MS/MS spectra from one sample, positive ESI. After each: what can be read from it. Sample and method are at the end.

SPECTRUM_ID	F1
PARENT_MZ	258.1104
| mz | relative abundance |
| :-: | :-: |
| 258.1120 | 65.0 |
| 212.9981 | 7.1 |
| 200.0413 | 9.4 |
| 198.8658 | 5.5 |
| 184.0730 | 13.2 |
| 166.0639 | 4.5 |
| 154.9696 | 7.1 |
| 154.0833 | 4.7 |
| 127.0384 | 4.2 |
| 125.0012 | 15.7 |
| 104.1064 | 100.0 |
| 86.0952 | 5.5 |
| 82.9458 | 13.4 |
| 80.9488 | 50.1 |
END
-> Tentative composition C8H21NO6P+. A better scan would help confirm this. tR 0.3 min.
Fragment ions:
  258.1120 = precursor
  184.0730 = C5H15NO4P+ (C3H6O2 lost)
  166.0639 = C5H13NO3P+ (C3H8O3 lost)
  127.0384 = C6H7O3+
  104.1064 = C5H14NO+

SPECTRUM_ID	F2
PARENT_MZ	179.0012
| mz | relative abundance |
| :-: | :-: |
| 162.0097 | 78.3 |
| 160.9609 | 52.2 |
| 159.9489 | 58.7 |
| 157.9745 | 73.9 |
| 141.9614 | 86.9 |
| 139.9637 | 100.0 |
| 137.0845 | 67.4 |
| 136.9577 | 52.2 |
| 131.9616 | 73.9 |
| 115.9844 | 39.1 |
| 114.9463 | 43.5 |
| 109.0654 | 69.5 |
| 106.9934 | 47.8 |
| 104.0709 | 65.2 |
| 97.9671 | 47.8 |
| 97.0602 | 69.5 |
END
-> Reads as inorganic or metal-containing ion. tR 1.0 min.

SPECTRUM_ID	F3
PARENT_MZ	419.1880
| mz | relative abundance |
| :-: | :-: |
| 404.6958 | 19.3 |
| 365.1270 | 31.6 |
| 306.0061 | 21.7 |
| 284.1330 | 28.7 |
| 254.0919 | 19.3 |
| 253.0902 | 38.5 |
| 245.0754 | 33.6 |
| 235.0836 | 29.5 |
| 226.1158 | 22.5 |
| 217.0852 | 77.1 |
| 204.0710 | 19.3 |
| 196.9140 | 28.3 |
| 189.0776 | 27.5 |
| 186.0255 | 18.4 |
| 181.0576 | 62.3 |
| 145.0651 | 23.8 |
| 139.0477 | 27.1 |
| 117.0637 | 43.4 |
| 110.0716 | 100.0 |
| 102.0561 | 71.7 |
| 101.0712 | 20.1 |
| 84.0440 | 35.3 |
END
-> Small ions: 110.0716 C5H8N3+, 101.0712 C4H9N2O+, 84.0440 C4H6NO+. Commonly read as 110.0716 (histidine immonium), 84.0440 (glutamate or glutamine fragment), though other structures fit. tR 2.0 min.

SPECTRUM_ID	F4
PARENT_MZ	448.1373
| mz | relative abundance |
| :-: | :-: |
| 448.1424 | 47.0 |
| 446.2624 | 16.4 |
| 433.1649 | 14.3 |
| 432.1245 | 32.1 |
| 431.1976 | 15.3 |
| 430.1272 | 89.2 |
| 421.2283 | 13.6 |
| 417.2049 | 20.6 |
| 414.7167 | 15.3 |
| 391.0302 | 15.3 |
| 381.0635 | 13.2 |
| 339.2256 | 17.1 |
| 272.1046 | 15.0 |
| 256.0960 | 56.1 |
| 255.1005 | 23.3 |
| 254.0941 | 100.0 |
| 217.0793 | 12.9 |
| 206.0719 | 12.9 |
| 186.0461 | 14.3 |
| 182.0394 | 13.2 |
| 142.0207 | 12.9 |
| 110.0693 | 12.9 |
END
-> Tentative composition C23H23NNaO7+. tR 2.3 min.

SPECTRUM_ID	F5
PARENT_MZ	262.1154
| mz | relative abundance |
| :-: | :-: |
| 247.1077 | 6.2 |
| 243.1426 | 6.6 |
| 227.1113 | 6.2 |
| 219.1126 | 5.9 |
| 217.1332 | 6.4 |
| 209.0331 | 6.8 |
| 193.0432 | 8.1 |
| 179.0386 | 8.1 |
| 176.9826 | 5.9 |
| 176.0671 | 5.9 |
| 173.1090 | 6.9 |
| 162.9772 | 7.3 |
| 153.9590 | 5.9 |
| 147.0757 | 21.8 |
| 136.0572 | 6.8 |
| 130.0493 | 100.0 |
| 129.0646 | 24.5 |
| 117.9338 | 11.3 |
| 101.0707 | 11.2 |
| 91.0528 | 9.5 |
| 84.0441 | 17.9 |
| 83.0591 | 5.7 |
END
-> Small ions: 101.0707 C4H9N2O+, 84.0441 C4H6NO+. Commonly read as 84.0441 (glutamate or glutamine fragment), though other structures fit. tR 2.5 min.

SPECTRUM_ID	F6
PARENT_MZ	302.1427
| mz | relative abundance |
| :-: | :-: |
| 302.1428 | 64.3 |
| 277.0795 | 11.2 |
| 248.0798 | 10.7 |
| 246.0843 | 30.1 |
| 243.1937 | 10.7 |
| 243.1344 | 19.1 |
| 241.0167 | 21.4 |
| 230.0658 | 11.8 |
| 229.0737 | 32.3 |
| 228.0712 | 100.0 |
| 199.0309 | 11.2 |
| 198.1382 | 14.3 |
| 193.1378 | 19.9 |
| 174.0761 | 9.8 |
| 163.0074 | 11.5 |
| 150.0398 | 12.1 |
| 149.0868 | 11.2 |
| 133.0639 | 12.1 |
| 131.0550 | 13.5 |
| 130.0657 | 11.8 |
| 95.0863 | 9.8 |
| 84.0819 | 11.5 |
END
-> Small ions: 130.0657 C9H8N+, 95.0863 C7H11+. tR 2.5 min.

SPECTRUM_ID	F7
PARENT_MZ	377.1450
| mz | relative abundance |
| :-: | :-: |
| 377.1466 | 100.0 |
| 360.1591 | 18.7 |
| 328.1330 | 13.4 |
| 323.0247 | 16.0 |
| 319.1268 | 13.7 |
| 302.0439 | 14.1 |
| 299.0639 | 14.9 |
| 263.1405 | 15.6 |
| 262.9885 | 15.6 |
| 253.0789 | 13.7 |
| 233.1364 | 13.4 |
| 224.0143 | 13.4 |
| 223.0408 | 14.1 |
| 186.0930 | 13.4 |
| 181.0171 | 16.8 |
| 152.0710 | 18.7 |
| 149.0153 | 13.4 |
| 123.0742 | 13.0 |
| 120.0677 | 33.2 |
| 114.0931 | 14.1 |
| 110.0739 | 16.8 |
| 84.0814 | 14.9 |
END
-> Tentative composition C17H21N4O6+. A better scan would help confirm this. tR 2.7 min.

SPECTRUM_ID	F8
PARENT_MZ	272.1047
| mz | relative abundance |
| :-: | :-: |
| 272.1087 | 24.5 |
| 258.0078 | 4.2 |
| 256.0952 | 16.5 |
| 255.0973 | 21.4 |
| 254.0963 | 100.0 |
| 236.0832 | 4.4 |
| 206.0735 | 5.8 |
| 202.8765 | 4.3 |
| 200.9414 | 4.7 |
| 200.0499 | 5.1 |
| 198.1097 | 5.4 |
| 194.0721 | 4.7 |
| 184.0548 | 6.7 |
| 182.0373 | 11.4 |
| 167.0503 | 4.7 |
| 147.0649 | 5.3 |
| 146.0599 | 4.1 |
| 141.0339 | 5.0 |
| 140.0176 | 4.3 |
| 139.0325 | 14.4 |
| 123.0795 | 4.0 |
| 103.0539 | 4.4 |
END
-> Ion C13H19ClNO3+, likely [M+H]+ of C13H18ClNO3; structure open. tR 2.7 min.

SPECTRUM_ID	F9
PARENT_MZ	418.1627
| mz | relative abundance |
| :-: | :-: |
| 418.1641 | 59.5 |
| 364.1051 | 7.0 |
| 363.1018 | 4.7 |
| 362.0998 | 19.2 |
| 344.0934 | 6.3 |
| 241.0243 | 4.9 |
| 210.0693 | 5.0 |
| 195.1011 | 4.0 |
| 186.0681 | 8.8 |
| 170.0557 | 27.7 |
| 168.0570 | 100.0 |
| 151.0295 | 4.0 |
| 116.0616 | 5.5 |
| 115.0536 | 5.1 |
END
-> Tentatively CC(NC(C)(C)C)C(OC1OC(C(=O)O)C(O)C(O)C1O)c1cccc(Cl)c1 or a related isomer (C19H28ClNO7, [M+H]+). Class: Organooxygen compounds. tR 3.1 min.
Candidates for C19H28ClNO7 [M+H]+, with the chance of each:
  CC(NC(C)(C)C)C(OC1OC(C(=O)O)C(O)C(O)C1O)c1cccc(Cl)c1, p=40%
  CC(C(O)c1cccc(Cl)c1)N(C1OC(C(=O)O)C(O)C(O)C1O)C(C)(C)C, p=5%
  none of these, p=55%
Fragment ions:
  418.1641 = precursor
  362.0998 = C15H21ClNO7+ (C4H8 lost)
  210.0693 = C11H13ClNO+
  195.1011 = C11H15O3+
  186.0681 = C9H13ClNO+
  168.0570 = C9H11ClN+
  115.0536 = C9H7+

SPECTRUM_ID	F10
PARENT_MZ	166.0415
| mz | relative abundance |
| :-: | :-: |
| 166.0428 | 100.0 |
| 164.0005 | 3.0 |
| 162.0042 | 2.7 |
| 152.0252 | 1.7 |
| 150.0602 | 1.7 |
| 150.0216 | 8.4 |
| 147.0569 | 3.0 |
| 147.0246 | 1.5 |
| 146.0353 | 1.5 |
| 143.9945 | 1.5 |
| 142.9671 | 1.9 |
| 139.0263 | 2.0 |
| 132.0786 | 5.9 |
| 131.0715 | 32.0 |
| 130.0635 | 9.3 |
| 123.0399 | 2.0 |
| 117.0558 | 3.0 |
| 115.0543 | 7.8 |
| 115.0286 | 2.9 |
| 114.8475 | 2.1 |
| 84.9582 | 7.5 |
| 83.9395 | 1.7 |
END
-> Composition C9H9ClN+; not identified further. May be an in-source fragment. tR 3.1 min.

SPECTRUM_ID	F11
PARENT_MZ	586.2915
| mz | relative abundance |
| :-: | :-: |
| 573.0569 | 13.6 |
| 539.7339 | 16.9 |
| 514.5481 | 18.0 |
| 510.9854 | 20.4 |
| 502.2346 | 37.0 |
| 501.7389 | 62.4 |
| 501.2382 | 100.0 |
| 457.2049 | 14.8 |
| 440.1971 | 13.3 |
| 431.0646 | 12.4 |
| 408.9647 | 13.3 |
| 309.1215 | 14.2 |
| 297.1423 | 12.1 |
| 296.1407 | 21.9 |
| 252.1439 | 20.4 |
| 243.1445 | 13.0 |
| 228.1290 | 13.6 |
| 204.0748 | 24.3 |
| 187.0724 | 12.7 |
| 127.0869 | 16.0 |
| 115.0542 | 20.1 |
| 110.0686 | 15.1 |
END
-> Small ions: 127.0869 C6H11N2O+, 115.0542 C9H7+. tR 3.2 min.

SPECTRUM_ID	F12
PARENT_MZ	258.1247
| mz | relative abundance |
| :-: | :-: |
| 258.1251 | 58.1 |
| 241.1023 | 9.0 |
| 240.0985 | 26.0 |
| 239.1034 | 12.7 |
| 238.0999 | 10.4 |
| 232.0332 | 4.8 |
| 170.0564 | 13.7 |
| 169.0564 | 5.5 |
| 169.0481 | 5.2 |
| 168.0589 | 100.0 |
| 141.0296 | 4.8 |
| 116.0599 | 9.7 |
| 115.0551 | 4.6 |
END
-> Tentative composition C13H21ClNO2+. The call may need more than this one scan. tR 3.3 min.

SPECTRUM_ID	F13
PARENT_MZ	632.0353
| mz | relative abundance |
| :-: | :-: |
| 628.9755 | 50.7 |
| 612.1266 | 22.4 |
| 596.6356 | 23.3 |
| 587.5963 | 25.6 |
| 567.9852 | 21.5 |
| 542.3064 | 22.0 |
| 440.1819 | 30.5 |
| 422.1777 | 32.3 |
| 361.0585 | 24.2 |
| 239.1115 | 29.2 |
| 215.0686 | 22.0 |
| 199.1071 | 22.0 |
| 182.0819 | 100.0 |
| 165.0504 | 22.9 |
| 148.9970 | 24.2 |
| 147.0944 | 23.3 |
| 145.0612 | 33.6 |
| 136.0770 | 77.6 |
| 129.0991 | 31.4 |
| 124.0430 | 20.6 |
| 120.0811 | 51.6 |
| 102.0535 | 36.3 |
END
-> Small ions: 145.0612 C5H9N2O3+, 120.0811 C8H10N+. Commonly read as 120.0811 (phenylalanine immonium), though other structures fit. tR 3.4 min.

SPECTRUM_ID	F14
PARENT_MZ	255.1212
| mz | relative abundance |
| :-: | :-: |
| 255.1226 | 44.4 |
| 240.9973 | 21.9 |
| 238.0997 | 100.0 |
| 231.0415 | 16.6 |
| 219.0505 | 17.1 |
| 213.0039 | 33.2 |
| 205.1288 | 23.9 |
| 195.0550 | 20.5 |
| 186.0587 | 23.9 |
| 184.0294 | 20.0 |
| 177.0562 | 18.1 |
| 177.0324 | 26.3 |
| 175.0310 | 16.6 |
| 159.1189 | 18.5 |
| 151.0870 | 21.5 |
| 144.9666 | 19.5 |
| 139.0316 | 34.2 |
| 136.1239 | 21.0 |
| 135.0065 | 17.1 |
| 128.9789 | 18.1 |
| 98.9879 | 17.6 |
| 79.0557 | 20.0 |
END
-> Small ions: 151.0870 C8H11N2O+. tR 3.6 min.

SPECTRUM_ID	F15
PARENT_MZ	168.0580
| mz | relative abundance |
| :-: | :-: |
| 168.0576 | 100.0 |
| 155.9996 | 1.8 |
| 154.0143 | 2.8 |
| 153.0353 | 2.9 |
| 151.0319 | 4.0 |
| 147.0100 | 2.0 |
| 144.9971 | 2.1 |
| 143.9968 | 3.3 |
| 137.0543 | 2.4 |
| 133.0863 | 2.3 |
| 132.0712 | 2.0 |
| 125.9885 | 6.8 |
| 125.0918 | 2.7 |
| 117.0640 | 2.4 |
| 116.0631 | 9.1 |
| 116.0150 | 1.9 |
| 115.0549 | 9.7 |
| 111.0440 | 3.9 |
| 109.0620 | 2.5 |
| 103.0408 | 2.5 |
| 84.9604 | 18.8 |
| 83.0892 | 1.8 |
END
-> Tentative composition C9H11ClN+. This ion alone may not settle the call. tR 3.6 min.

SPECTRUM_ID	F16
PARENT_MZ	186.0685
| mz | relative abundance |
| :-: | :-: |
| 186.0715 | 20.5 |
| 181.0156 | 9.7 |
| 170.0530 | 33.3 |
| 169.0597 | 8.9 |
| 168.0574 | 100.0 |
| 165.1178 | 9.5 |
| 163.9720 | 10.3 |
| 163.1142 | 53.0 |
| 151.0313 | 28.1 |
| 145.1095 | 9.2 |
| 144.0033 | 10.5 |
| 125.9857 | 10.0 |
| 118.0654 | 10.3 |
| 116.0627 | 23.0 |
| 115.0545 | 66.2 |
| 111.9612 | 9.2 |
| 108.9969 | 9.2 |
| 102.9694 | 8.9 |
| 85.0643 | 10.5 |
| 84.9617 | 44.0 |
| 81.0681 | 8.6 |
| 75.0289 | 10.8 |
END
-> Tentative composition C9H13ClNO+. May be an in-source fragment. Much of the strong signal is not assigned to this ion. tR 3.7 min.

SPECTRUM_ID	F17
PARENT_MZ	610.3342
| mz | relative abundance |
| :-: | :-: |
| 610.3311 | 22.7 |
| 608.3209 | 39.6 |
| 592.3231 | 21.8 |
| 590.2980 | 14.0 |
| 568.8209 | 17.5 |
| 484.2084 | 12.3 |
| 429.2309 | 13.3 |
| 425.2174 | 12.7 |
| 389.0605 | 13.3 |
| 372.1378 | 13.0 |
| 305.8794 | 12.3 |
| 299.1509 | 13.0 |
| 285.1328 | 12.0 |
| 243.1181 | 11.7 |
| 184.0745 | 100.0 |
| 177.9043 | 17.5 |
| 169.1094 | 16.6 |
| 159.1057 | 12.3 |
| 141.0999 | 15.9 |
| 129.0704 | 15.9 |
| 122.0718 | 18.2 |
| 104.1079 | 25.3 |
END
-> Losses from the precursor: H2O to 592.3231. Small ions: 129.0704 C10H9+, 122.0718 C6H8N3+. tR 4.0 min.

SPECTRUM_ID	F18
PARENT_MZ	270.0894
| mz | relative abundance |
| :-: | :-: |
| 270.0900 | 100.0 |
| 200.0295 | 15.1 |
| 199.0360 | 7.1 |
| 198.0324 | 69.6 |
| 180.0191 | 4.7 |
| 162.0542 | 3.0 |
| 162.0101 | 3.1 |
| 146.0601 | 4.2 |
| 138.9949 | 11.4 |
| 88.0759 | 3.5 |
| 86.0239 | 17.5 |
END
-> Tentative composition C13H17ClNO3+. tR 4.1 min.
Fragment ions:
  270.0900 = precursor
  198.0324 = C9H9ClNO2+ (C4H8O lost)
  146.0601 = C9H8NO+
  138.9949 = C7H4ClO+
  88.0759 = C4H10NO+
  86.0239 = C3H4NO2+

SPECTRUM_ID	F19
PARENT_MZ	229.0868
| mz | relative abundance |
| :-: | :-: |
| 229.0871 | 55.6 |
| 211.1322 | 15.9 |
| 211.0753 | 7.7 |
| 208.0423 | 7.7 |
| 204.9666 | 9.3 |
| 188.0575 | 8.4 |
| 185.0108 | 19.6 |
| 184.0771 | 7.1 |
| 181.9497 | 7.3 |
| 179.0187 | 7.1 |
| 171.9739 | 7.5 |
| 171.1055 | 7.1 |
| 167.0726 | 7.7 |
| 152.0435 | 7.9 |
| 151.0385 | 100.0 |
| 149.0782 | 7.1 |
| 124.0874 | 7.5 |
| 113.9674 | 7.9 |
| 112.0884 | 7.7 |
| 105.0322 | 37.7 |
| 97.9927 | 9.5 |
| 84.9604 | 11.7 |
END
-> Tentative composition C14H13O3+. tR 4.2 min.
Candidates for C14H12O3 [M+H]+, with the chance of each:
  oxybenzone, COc1ccc(C(=O)c2ccccc2)c(O)c1, p=36%
  none of these, p=64%
Fragment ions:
  229.0871 = precursor
  211.0753 = C14H11O2+ (H2O lost)
  151.0385 = C8H7O3+ (C6H6 lost)

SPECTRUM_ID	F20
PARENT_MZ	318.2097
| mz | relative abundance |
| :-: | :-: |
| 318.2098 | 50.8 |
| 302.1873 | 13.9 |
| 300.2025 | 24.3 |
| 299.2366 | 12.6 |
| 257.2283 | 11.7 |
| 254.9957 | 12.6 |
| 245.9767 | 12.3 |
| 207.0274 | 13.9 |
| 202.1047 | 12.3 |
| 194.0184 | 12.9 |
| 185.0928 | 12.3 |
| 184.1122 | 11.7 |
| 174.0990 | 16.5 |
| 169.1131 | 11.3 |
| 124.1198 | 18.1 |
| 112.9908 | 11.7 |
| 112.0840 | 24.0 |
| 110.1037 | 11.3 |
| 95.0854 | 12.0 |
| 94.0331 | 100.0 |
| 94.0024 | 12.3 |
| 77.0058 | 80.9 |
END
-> Tentative composition C16H32NO3S+. tR 5.5 min.

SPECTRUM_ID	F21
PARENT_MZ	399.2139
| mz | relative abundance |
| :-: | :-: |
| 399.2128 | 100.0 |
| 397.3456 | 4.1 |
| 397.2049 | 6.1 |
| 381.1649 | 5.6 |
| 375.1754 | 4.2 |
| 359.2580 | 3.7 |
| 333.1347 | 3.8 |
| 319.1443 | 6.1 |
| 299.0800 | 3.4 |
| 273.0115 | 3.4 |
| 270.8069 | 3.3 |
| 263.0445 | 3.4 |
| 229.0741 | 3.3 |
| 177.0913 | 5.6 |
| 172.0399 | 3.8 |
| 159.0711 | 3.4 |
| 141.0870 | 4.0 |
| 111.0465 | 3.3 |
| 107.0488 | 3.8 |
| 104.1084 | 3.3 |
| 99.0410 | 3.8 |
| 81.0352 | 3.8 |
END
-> Tentative composition C22H32NaO5+. A better scan would help confirm this. tR 6.7 min.

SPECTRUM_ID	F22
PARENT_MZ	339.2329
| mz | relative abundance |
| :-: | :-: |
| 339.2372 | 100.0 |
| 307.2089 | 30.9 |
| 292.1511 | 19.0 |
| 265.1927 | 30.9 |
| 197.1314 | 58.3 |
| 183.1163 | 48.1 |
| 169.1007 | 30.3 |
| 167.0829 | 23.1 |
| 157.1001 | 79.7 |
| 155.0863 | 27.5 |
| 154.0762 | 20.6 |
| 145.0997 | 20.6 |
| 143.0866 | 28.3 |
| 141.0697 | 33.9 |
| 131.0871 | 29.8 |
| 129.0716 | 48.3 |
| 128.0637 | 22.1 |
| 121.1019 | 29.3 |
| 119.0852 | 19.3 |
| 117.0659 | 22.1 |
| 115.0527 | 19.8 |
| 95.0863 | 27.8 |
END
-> Small ions: 155.0863 C12H11+, 141.0697 C11H9+, 121.1019 C9H13+, 119.0852 C9H11+, 117.0659 C4H9N2O2+, 95.0863 C7H11+. tR 7.5 min.

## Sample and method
Organism or sample type: Homo sapiens
MS platform: maXis 4G
Preparation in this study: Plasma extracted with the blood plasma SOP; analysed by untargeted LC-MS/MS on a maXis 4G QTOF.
Clinical group: healthy
Material: blood plasma
Study: Nobel twin study blood plasma
Accession: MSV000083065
